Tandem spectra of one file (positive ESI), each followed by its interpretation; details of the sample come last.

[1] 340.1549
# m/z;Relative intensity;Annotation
340.1550;1000;C20H22NO4+ precursor
202.0861;296;C12H12NO2+
324.1230;123;C19H18NO4+ (CH4 lost)
178.0442;27;
237.9788;26;
Call: [M+H]+ of C20H21NO4; a weak lead is papaverine, COc1ccc(Cc2nccc3cc(OC)c(OC)cc23)cc1OC or something close to it. Class: Isoquinolines and derivatives. Elutes at 2.5 min.
Chance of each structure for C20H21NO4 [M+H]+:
  papaverine, COc1ccc(Cc2nccc3cc(OC)c(OC)cc23)cc1OC (0.48)
  COc1ccc(Cc2cncc3cc(OC)c(OC)cc23)cc1OC (0.10)
  not listed (0.42)

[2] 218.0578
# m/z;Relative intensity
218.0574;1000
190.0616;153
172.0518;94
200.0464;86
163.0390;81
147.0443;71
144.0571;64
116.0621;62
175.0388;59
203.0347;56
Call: Probably not a sample metabolite as such: calcium adduct ion, CaC6H14N2O4+. Elutes at 11.8 min.

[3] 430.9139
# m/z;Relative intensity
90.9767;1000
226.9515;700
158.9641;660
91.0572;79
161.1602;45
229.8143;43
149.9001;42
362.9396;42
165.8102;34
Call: Probably not a sample metabolite as such: salt cluster ion, C6H6O12Na7+. Elutes at 18.3 min.

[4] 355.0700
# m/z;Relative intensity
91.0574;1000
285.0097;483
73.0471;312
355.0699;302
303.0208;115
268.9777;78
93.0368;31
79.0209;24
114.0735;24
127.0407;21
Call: Reads as siloxane background ion. Elutes at 18.6 min.

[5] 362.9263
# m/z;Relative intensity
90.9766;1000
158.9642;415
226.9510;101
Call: Probably not a sample metabolite as such: salt cluster ion, C5H5O10Na6+. Elutes at 18.8 min.

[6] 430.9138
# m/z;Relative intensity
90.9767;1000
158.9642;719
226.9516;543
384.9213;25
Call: Probably not a sample metabolite as such: salt cluster ion, C6H6O12Na7+. Elutes at 18.9 min.

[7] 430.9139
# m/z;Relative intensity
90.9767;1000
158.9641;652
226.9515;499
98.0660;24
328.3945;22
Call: Probably not a sample metabolite as such: salt cluster ion, C6H6O12Na7+. Elutes at 19.1 min.

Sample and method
Acquired on: Q Exactive
Study design: Benchmarking dataset of NIH natural product library plates pooled and run on a Q Exactive. Runs vary in in-source fragmentation energy and MS2 collision energy. No biological groups are compared.
Material: NIH natural products library pooled plates 8, 10, 18, 20, 28
Method: ddMS2 collision energy 45 eV with in-source fragmentation
Run type: standard
Study: IIN - Benchmarking dataset - NIH Natural Products - Dilutions and in-source fragmentation experiments
